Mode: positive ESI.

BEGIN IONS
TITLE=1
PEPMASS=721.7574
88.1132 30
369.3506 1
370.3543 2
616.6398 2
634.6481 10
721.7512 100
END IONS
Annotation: By mass alone: 88.1132 C5H14N+. Formula candidates: C47H97N2O2+ (score 0.12, explains 80%). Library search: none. Retention time: 538 s.

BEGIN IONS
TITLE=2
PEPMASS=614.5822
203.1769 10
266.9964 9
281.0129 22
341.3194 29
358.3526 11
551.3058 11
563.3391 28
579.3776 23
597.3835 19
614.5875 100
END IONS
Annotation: No confident formula. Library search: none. Retention time: 582 s.

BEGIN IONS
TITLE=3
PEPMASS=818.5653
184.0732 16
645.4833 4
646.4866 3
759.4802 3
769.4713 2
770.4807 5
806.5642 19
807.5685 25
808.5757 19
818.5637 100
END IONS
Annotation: Best ion formula, uncertain: C47H81NO8P+. A better scan would help confirm this. Retention time: 359 s.

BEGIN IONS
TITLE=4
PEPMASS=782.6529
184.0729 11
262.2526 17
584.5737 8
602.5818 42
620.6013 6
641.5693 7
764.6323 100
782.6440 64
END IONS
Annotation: Assigned ions: 641.5693 C39H77O6+, 262.2526 C18H32N+. Composition C46H88NO8+; not identified further. Retention time: 451 s.

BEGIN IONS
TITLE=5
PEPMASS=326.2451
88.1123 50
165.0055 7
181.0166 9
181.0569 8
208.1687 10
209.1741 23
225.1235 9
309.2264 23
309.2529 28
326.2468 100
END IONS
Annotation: By mass alone: 88.1123 C5H14N+. No confident formula. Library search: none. Retention time: 120 s.

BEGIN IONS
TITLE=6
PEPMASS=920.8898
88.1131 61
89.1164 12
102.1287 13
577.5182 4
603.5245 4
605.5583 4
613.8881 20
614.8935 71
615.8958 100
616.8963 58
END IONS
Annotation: By mass alone: 102.1287 C6H16N+, 88.1131 C5H14N+. No confident formula. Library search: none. Retention time: 622 s.

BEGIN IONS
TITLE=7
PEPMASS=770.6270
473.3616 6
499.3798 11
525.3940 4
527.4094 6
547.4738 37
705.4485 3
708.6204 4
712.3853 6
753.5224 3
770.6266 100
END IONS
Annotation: Main product ions: 547.4738 C35H63O4+, 499.3798 C32H51O4+. Best ion formula, uncertain: C48H84NO6+. Retention time: 540 s.

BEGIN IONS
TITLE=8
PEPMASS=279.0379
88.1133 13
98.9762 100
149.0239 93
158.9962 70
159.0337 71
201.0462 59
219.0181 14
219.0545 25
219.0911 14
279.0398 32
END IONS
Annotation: Reads as calcium adduct ion (CaC8H15O8+). Retention time: 28 s.

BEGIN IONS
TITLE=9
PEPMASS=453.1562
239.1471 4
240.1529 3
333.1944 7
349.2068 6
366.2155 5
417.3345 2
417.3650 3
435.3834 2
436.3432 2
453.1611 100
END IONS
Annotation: No confident formula. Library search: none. Retention time: 87 s.

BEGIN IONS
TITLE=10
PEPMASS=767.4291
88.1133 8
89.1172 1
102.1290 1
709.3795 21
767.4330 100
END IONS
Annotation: By mass alone: 102.1290 C6H16N+, 88.1133 C5H14N+. No confident formula. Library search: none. Retention time: 540 s.

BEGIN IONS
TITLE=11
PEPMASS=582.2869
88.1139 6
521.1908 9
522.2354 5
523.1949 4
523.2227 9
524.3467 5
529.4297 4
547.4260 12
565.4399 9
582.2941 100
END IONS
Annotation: No confident formula. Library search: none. Retention time: 82 s.

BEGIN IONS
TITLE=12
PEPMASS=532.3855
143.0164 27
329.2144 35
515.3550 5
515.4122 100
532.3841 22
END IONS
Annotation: Best ion formula, uncertain: C28H54NO8+. A better scan would help confirm this. Much of the strong signal is not assigned to this ion. Retention time: 754 s.

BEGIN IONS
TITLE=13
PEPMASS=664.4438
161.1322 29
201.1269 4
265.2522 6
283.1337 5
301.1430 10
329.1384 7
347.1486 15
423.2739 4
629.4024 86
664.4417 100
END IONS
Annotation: Fragments: 629.4024 C37H57O8+, 347.1486 C19H23O6+, 329.1384 C19H21O5+, 301.1430 C18H21O4+, 265.2522 C18H33O+, 161.1322 C12H17+. Best ion formula, uncertain: C37H62NO9+. Retention time: 227 s.

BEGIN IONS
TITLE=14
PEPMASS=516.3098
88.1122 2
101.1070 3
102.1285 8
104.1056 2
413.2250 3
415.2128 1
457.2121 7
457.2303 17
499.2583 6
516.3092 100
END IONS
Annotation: By mass alone: 102.1285 C6H16N+, 101.1070 C5H13N2+, 88.1122 C5H14N+. No confident formula. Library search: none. Retention time: 75 s.

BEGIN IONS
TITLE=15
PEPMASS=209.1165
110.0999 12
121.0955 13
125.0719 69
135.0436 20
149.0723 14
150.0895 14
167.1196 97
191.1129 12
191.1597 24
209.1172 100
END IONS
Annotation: Best ion formula, uncertain: C12H17O3+. Possibly formed in the source. Retention time: 27 s.

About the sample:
Organism or sample type: Homo sapiens
Treatment: rest
Method: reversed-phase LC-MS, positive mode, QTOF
Clinical group: healthy control
Material: plasma
Title: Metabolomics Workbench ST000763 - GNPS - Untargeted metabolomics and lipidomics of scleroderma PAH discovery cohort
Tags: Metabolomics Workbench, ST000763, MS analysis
